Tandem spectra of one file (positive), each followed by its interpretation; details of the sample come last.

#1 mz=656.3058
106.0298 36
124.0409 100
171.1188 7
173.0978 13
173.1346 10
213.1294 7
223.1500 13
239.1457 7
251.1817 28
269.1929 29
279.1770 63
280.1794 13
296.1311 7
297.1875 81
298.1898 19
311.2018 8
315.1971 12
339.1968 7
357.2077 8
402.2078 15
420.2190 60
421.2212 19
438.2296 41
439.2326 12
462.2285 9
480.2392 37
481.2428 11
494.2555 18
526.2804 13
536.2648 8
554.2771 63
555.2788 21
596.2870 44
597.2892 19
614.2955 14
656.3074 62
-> C35H46NO11+; most likely C35H45NO11 as [M+H]+. No structure assigned. Retention 5.9 min.
Peak assignments: 106.0298 C6H4NO+; 124.0409 C6H6NO2+; 173.0978 C12H13O+; 213.1294 C15H17O+; 223.1500 C17H19+; 239.1457 C10H23O6+; 251.1817 C19H23+; 296.1311 C11H22NO8+; 311.2018 C21H27O2+; 315.1971 C20H27O3+; 494.2555 C29H36NO6+; 526.2804 C30H40NO7+; 536.2648 C31H38NO7+; 554.2771 C31H40NO8+; 596.2870 C33H42NO9+ (loss of C2H4O2); 614.2955 C33H44NO10+ (loss of C2H2O); 656.3074 C35H46NO11+ precursor
Candidates for C35H45NO11 [M+H]+, with the chance of each: C=C1CC(OC(C)=O)C(OC(=O)c2cccnc2)C(C)(C)C=CC(C)C(=O)C2(OC(C)=O)CC(C)C(OC(=O)CC)C2C1OC(C)=O 0.36; something else 0.64

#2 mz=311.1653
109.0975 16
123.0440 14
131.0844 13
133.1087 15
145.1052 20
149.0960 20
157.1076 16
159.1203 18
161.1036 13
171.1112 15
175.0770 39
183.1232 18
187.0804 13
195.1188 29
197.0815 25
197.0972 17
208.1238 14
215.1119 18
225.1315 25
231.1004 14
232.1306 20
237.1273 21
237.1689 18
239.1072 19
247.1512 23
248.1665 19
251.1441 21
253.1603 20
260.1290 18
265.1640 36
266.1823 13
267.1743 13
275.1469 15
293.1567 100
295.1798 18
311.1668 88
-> The ion is C20H23O3+. This scan alone may not settle the call. Retention 5.9 min.

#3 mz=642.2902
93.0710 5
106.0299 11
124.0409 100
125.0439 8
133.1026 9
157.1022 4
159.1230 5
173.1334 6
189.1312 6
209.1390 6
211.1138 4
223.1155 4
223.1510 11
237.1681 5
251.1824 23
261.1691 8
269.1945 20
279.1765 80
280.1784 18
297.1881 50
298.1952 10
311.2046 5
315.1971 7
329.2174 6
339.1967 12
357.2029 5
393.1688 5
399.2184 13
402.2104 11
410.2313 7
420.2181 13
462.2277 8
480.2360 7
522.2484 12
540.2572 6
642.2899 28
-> Tentatively C=C1C(OC(C)=O)CC(OC(=O)c2cccnc2)C(C)(C)C=CC(C)C(=O)C2(OC(C)=O)CC(C)C(OC(C)=O)C2C1OC(C)=O or a related isomer (C34H43NO11, [M+H]+). Likely class: Prenol lipids. Retention 5.9 min.
Peak assignments: 93.0710 C7H9+; 106.0299 C6H4NO+; 124.0409 C6H6NO2+; 133.1026 C10H13+; 157.1022 C12H13+; 173.1334 C13H17+; 209.1390 C9H21O5+; 211.1138 C15H15O+; 223.1155 C9H19O6+; 223.1510 C10H23O5+; 237.1681 C11H25O5+; 251.1824 C12H27O5+; 261.1691 C13H25O5+; 297.1881 C13H29O7+; 311.2046 C14H31O7+; 357.2029 C22H29O4+; 393.1688 C24H25O5+; 402.2104 C19H32NO8+; 410.2313 C25H32NO4+; 462.2277 C28H32NO5+; 480.2360 C28H34NO6+; 522.2484 C30H36NO7+; 540.2572 C30H38NO8+; 642.2899 C34H44NO11+ precursor
Candidates for C34H43NO11 [M+H]+, with the chance of each: C=C1C(OC(C)=O)CC(OC(=O)c2cccnc2)C(C)(C)C=CC(C)C(=O)C2(OC(C)=O)CC(C)C(OC(C)=O)C2C1OC(C)=O 0.27; C=C1CC(OC(C)=O)C(OC(=O)c2cccnc2)C(C)(C)C=CC(C)C(=O)C2(OC(C)=O)CC(C)C(OC(C)=O)C2C1OC(C)=O 0.07; something else 0.66

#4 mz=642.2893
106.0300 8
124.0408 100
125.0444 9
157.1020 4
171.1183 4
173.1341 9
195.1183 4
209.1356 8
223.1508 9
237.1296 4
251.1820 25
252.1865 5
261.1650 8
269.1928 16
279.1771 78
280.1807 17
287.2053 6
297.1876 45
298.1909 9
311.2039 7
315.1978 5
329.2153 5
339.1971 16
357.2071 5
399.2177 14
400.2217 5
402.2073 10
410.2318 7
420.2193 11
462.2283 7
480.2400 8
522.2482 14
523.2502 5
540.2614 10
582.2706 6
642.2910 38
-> Tentatively C=C1C(OC(C)=O)CC(OC(=O)c2cccnc2)C(C)(C)C=CC(C)C(=O)C2(OC(C)=O)CC(C)C(OC(C)=O)C2C1OC(C)=O or a related isomer (C34H43NO11, [M+H]+). Likely class: Prenol lipids. Retention 5.9 min.
Peak assignments: 106.0300 C6H4NO+; 124.0408 C6H6NO2+; 157.1020 C12H13+; 171.1183 C13H15+; 173.1341 C13H17+; 195.1183 C15H15+; 209.1356 C9H21O5+; 237.1296 C17H17O+; 251.1820 C12H27O5+; 261.1650 C20H21+; 279.1771 C13H27O6+; 311.2039 C14H31O7+; 410.2318 C25H32NO4+; 462.2283 C28H32NO5+; 480.2400 C28H34NO6+; 522.2482 C30H36NO7+; 540.2614 C30H38NO8+; 582.2706 C32H40NO9+ (loss of C2H4O2); 642.2910 C34H44NO11+ precursor
Candidates for C34H43NO11 [M+H]+, with the chance of each: C=C1C(OC(C)=O)CC(OC(=O)c2cccnc2)C(C)(C)C=CC(C)C(=O)C2(OC(C)=O)CC(C)C(OC(C)=O)C2C1OC(C)=O 0.27; C=C1CC(OC(C)=O)C(OC(=O)c2cccnc2)C(C)(C)C=CC(C)C(=O)C2(OC(C)=O)CC(C)C(OC(C)=O)C2C1OC(C)=O 0.07; something else 0.66

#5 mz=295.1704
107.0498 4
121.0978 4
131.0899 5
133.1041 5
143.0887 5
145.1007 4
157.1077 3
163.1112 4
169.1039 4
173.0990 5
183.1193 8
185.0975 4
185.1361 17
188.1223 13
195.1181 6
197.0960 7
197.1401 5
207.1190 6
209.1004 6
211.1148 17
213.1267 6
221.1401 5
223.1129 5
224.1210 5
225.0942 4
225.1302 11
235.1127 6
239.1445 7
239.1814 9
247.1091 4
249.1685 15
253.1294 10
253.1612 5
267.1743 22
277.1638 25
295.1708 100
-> The ion is C20H23O2+. This scan alone may not settle the call. Retention 5.7 min.

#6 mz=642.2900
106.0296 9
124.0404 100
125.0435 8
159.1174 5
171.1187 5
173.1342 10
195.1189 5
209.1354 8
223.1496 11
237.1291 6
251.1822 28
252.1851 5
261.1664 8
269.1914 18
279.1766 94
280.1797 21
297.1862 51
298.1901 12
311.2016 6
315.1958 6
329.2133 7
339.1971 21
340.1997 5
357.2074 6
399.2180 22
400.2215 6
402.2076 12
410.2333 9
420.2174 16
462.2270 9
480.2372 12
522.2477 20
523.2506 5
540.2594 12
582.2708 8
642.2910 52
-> Tentatively C=C1C(OC(C)=O)CC(OC(=O)c2cccnc2)C(C)(C)C=CC(C)C(=O)C2(OC(C)=O)CC(C)C(OC(C)=O)C2C1OC(C)=O or a related isomer (C34H43NO11, [M+H]+). Likely class: Prenol lipids. Retention 5.9 min.
Peak assignments: 106.0296 C6H4NO+; 124.0404 C6H6NO2+; 159.1174 C12H15+; 173.1342 C13H17+; 223.1496 C17H19+; 237.1291 C17H17O+; 251.1822 C12H27O5+; 261.1664 C13H25O5+; 269.1914 C19H25O+; 297.1862 C20H25O2+; 311.2016 C21H27O2+; 315.1958 C20H27O3+; 462.2270 C28H32NO5+; 480.2372 C28H34NO6+; 522.2477 C30H36NO7+; 540.2594 C30H38NO8+; 582.2708 C32H40NO9+ (loss of C2H4O2); 642.2910 C34H44NO11+ precursor
Candidates for C34H43NO11 [M+H]+, with the chance of each: C=C1C(OC(C)=O)CC(OC(=O)c2cccnc2)C(C)(C)C=CC(C)C(=O)C2(OC(C)=O)CC(C)C(OC(C)=O)C2C1OC(C)=O 0.27; C=C1CC(OC(C)=O)C(OC(=O)c2cccnc2)C(C)(C)C=CC(C)C(=O)C2(OC(C)=O)CC(C)C(OC(C)=O)C2C1OC(C)=O 0.07; something else 0.66

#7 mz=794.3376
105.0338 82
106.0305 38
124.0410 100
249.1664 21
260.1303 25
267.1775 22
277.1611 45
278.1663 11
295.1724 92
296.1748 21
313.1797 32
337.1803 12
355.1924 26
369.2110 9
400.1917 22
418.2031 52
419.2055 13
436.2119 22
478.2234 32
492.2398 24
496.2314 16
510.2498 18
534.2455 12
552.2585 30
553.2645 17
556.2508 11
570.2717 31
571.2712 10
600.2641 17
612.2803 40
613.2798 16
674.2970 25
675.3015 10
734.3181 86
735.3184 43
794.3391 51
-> Tentative composition C42H52NO14+. Retention 5.8 min.
Peak assignments: 105.0338 C7H5O+; 249.1664 C12H25O5+; 260.1303 C15H18NO3+; 267.1775 C12H27O6+; 295.1724 C13H27O7+; 313.1797 C20H25O3+; 337.1803 C22H25O3+; 369.2110 C16H33O9+; 496.2314 C28H34NO7+; 534.2455 C31H36NO7+; 553.2645 C28H41O11+; 556.2508 C30H38NO9+; 674.2970 C38H44NO10+; 734.3181 C40H48NO12+ (loss of C2H4O2); 794.3391 C42H52NO14+ precursor

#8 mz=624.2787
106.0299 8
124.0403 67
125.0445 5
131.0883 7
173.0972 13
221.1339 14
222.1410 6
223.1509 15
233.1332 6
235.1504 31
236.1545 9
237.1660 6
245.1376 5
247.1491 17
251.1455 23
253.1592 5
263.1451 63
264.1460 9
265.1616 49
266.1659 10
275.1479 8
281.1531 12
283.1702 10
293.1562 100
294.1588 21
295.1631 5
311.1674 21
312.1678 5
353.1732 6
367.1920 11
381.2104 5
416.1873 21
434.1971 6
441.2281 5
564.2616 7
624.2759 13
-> Tentatively C=C(C)C1C=CC(OC(=O)c2cccnc2)C23COC(C)(C(=O)C4(OC(C)=O)CC(C)C(OC(=O)CC)C4C2OC(=O)CC)C13 or a related isomer (C34H41NO10, [M+H]+). Retention 5.7 min.
Peak assignments: 106.0299 C6H4NO+; 124.0403 C6H6NO2+; 173.0972 C12H13O+; 221.1339 C17H17+; 223.1509 C10H23O5+; 233.1332 C18H17+; 235.1504 C18H19+; 237.1660 C18H21+; 245.1376 C12H21O5+; 247.1491 C19H19+; 253.1592 C18H21O+; 263.1451 C19H19O+; 265.1616 C12H25O6+; 275.1479 C13H23O6+; 281.1531 C19H21O2+; 283.1702 C19H23O2+; 311.1674 C13H27O8+; 353.1732 C22H25O4+; 381.2104 C17H33O9+; 441.2281 C26H33O6+; 564.2616 C32H38NO8+ (loss of C2H4O2); 624.2759 C34H42NO10+ precursor
Candidates for C34H41NO10 [M+H]+, with the chance of each: C=C(C)C1C=CC(OC(=O)c2cccnc2)C23COC(C)(C(=O)C4(OC(C)=O)CC(C)C(OC(=O)CC)C4C2OC(=O)CC)C13 0.08; C=C(C)C1C=CC(OC(=O)c2ccccn2)C23COC(C)(C(=O)C4(OC(C)=O)CC(C)C(OC(=O)CC)C4C2OC(=O)CC)C13 0.06; something else 0.86

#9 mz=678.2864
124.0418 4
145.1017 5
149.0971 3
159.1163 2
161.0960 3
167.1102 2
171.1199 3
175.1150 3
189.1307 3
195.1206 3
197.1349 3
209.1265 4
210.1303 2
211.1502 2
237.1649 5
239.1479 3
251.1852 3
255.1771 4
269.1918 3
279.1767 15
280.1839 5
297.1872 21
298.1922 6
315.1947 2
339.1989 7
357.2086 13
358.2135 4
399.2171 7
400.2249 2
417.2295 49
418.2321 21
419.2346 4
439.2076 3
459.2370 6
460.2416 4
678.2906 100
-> Ranked ion formulas (unconfirmed): C30H49NO14P+ (score 0.08, explains 100%). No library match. Retention 5.8 min.

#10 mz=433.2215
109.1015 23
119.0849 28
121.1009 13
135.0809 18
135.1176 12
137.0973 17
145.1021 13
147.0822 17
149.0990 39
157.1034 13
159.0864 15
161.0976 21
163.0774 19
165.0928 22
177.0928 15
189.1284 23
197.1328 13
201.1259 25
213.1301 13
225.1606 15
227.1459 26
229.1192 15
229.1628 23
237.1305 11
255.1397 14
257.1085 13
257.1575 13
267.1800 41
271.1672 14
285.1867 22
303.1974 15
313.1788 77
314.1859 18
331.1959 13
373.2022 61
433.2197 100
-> Tentative composition C24H33O7+. Retention 6.0 min.
Peak assignments: 109.1015 C8H13+; 119.0849 C9H11+; 121.1009 C9H13+; 135.0809 C9H11O+; 135.1176 C10H15+; 137.0973 C9H13O+; 145.1021 C11H13+; 161.0976 C11H13O+; 189.1284 C13H17O+; 197.1328 C15H17+; 201.1259 C14H17O+; 225.1606 C17H21+; 229.1192 C15H17O2+; 237.1305 C10H21O6+; 255.1397 C17H19O2+; 267.1800 C12H27O6+; 271.1672 C18H23O2+; 285.1867 C19H25O2+; 303.1974 C19H27O3+; 313.1788 C20H25O3+; 373.2022 C22H29O5+ (loss of C2H4O2); 433.2197 C24H33O7+ precursor

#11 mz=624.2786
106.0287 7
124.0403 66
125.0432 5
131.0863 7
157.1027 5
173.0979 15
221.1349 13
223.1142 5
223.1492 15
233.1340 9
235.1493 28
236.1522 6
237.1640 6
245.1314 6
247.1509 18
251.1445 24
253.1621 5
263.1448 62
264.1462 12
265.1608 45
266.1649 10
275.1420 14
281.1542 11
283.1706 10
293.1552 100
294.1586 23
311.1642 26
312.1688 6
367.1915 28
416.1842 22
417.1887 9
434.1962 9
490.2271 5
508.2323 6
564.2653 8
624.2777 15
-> Tentatively C=C(C)C1C=CC(OC(=O)c2cccnc2)C23COC(C)(C(=O)C4(OC(C)=O)CC(C)C(OC(=O)CC)C4C2OC(=O)CC)C13 or a related isomer (C34H41NO10, [M+H]+). Retention 5.9 min.
Peak assignments: 106.0287 C6H4NO+; 124.0403 C6H6NO2+; 131.0863 C10H11+; 157.1027 C12H13+; 223.1492 C17H19+; 233.1340 C18H17+; 235.1493 C18H19+; 237.1640 C18H21+; 245.1314 C19H17+; 247.1509 C12H23O5+; 251.1445 C18H19O+; 253.1621 C11H25O6+; 263.1448 C19H19O+; 265.1608 C19H21O+; 275.1420 C20H19O+; 281.1542 C19H21O2+; 283.1706 C19H23O2+; 293.1552 C20H21O2+; 311.1642 C20H23O3+; 416.1842 C26H26NO4+; 490.2271 C29H32NO6+; 508.2323 C29H34NO7+; 624.2777 C34H42NO10+ precursor
Candidates for C34H41NO10 [M+H]+, with the chance of each: C=C(C)C1C=CC(OC(=O)c2cccnc2)C23COC(C)(C(=O)C4(OC(C)=O)CC(C)C(OC(=O)CC)C4C2OC(=O)CC)C13 0.08; C=C(C)C1C=CC(OC(=O)c2ccccn2)C23COC(C)(C(=O)C4(OC(C)=O)CC(C)C(OC(=O)CC)C4C2OC(=O)CC)C13 0.06; something else 0.86

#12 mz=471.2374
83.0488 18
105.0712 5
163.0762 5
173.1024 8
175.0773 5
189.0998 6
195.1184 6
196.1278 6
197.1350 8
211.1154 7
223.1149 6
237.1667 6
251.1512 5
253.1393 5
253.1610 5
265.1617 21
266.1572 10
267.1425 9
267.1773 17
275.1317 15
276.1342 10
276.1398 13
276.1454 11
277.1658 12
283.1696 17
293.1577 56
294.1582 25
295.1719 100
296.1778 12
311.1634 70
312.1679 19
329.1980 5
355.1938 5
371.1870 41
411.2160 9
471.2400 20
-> Tentative composition C27H35O7+. Retention 6.0 min.
Peak assignments: 83.0488 C5H7O+; 105.0712 C8H9+; 163.0762 C10H11O2+; 195.1184 C15H15+; 211.1154 C8H19O6+; 223.1149 C9H19O6+; 237.1667 C11H25O5+; 251.1512 C11H23O6+; 265.1617 C12H25O6+; 267.1425 C11H23O7+; 267.1773 C12H27O6+; 277.1658 C13H25O6+; 283.1696 C19H23O2+; 293.1577 C13H25O7+; 311.1634 C20H23O3+; 329.1980 C17H29O6+; 355.1938 C22H27O4+; 371.1870 C22H27O5+; 411.2160 C25H31O5+ (loss of C2H4O2); 471.2400 C27H35O7+ precursor
Candidates, with the chance of each: Anthoptilide A, CC=C(C)C(=O)OC1CCC(C)=CC2OC(=O)C(C)=C2CC2C(C)=CC(=O)C(OC(C)=O)C12C as [M+H]+ 0.07; CC=C(C)C(=O)OC1C(C)C2(O)C(C=C(CO)CC3(OC(C)=O)C(=O)C(C)=CC32)C2C(C)(C)C12O as [M+H-H2O]+ 0.05; something else 0.88

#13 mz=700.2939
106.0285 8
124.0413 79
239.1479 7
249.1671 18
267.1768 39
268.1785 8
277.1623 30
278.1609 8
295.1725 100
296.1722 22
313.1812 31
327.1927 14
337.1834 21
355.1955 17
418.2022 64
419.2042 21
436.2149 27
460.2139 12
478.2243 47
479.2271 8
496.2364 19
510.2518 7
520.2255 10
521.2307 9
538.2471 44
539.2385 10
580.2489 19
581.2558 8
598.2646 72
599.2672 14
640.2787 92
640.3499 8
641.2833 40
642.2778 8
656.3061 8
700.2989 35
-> [M+H]+ of C36H45NO13; probably Jatrophane 1, C=C1C(OC(C)=O)CC(OC(=O)c2cccnc2)C(C)(C)C=CC(C)C(=O)C2(OC(C)=O)CC(C)(OC(C)=O)C(OC(C)=O)C2C1OC(C)=O or a near isomer. Retention 5.8 min.
Peak assignments: 106.0285 C6H4NO+; 239.1479 C10H23O6+; 249.1671 C12H25O5+; 277.1623 C13H25O6+; 278.1609 C12H24NO6+; 295.1725 C13H27O7+; 296.1722 C12H26NO7+; 313.1812 C20H25O3+; 327.1927 C21H27O3+; 337.1834 C15H29O8+; 355.1955 C15H31O9+; 521.2307 C34H33O5+; 539.2385 C34H35O6+; 580.2489 C32H38NO9+; 581.2558 C29H41O12+; 598.2646 C32H40NO10+; 640.2787 C34H42NO11+ (loss of C2H4O2); 656.3061 C35H46NO11+ (loss of CO2); 700.2989 C36H46NO13+ precursor
Candidates for C36H45NO13 [M+H]+, with the chance of each: Jatrophane 1, C=C1C(OC(C)=O)CC(OC(=O)c2cccnc2)C(C)(C)C=CC(C)C(=O)C2(OC(C)=O)CC(C)(OC(C)=O)C(OC(C)=O)C2C1OC(C)=O 0.10; something else 0.90

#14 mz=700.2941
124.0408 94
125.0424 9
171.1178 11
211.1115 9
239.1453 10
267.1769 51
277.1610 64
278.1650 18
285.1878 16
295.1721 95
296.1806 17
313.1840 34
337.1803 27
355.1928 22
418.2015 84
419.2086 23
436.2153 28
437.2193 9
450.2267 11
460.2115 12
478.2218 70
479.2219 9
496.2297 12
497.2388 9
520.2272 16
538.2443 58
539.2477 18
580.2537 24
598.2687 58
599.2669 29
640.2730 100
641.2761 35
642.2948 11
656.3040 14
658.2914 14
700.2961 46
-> [M+H]+ of C36H45NO13; probably Jatrophane 1, C=C1C(OC(C)=O)CC(OC(=O)c2cccnc2)C(C)(C)C=CC(C)C(=O)C2(OC(C)=O)CC(C)(OC(C)=O)C(OC(C)=O)C2C1OC(C)=O or a near isomer. Retention 5.8 min.
Peak assignments: 124.0408 C6H6NO2+; 171.1178 C13H15+; 211.1115 C15H15O+; 239.1453 C17H19O+; 313.1840 C13H29O8+; 337.1803 C22H25O3+; 450.2267 C27H32NO5+; 479.2219 C25H35O9+; 496.2297 C28H34NO7+; 497.2388 C25H37O10+; 520.2272 C30H34NO7+; 538.2443 C30H36NO8+; 580.2537 C32H38NO9+; 598.2687 C32H40NO10+; 640.2730 C34H42NO11+ (loss of C2H4O2); 642.2948 C34H44NO11+ (loss of C2H2O2); 656.3040 C35H46NO11+ (loss of CO2); 658.2914 C34H44NO12+ (loss of C2H2O); 700.2961 C36H46NO13+ precursor

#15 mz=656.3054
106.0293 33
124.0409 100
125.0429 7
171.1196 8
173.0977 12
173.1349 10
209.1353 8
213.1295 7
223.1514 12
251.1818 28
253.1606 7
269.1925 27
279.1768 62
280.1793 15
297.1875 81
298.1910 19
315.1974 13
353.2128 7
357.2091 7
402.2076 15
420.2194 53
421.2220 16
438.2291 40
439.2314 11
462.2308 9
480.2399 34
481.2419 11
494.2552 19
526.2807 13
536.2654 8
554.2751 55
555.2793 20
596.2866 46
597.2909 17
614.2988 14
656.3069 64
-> C35H46NO11+; most likely C35H45NO11 as [M+H]+. No structure assigned. Retention 5.9 min.
Peak assignments: 106.0293 C6H4NO+; 124.0409 C6H6NO2+; 173.0977 C12H13O+; 213.1295 C15H17O+; 223.1514 C10H23O5+; 253.1606 C18H21O+; 269.1925 C19H25O+; 494.2552 C29H36NO6+; 526.2807 C30H40NO7+; 536.2654 C31H38NO7+; 554.2751 C31H40NO8+; 596.2866 C33H42NO9+ (loss of C2H4O2); 614.2988 C33H44NO10+ (loss of C2H2O); 656.3069 C35H46NO11+ precursor
Candidates for C35H45NO11 [M+H]+, with the chance of each: C=C1CC(OC(C)=O)C(OC(=O)c2cccnc2)C(C)(C)C=CC(C)C(=O)C2(OC(C)=O)CC(C)C(OC(=O)CC)C2C1OC(C)=O 0.36; something else 0.64

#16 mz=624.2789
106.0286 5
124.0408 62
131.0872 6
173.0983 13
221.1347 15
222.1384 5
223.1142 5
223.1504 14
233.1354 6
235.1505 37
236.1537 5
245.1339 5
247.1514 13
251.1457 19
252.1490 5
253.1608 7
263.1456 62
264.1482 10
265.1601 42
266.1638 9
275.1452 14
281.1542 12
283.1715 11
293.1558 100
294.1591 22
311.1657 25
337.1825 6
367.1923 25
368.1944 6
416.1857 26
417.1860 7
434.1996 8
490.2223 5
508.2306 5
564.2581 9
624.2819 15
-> Tentatively C=C(C)C1C=CC(OC(=O)c2cccnc2)C23COC(C)(C(=O)C4(OC(C)=O)CC(C)C(OC(=O)CC)C4C2OC(=O)CC)C13 or a related isomer (C34H41NO10, [M+H]+). Retention 5.9 min.
Peak assignments: 106.0286 C6H4NO+; 124.0408 C6H6NO2+; 221.1347 C17H17+; 233.1354 C11H21O5+; 245.1339 C19H17+; 247.1514 C12H23O5+; 251.1457 C11H23O6+; 253.1608 C18H21O+; 265.1601 C19H21O+; 281.1542 C19H21O2+; 417.1860 C23H29O7+; 490.2223 C29H32NO6+; 508.2306 C29H34NO7+; 564.2581 C32H38NO8+ (loss of C2H4O2); 624.2819 C34H42NO10+ precursor
Candidates for C34H41NO10 [M+H]+, with the chance of each: C=C(C)C1C=CC(OC(=O)c2cccnc2)C23COC(C)(C(=O)C4(OC(C)=O)CC(C)C(OC(=O)CC)C4C2OC(=O)CC)C13 0.08; C=C(C)C1C=CC(OC(=O)c2ccccn2)C23COC(C)(C(=O)C4(OC(C)=O)CC(C)C(OC(=O)CC)C4C2OC(=O)CC)C13 0.06; something else 0.86

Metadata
Acquired on: Maxis II q-TOF
Preparation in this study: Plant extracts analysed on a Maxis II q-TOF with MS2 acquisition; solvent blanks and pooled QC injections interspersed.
Run type: pooled QC
Title: Various plant parts
